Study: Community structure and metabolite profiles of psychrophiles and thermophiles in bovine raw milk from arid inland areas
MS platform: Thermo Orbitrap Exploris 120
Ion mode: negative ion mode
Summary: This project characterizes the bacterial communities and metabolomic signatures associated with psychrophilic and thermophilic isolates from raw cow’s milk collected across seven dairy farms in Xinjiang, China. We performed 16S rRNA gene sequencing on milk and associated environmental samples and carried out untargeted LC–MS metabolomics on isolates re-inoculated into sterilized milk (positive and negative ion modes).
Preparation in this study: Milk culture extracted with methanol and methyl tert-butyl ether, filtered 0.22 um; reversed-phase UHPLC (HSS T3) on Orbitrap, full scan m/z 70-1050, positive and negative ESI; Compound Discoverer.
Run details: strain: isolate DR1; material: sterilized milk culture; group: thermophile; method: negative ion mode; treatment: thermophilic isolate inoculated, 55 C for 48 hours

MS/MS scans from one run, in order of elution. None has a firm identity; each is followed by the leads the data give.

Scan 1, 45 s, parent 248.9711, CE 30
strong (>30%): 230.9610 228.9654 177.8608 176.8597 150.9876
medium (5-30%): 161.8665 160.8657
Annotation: Likely inorganic or metal-containing ion. (p = 0.80)

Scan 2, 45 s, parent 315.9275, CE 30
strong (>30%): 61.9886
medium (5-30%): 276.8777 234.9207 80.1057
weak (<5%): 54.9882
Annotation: Tentative formulas, best first: C10H4BrFNO5- 0.19. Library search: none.

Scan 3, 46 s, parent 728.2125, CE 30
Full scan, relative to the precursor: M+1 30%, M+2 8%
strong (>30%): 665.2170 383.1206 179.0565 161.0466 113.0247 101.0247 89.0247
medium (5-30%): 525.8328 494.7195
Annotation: Tentative formulas, best first: C35H39NO14P- 0.12. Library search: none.
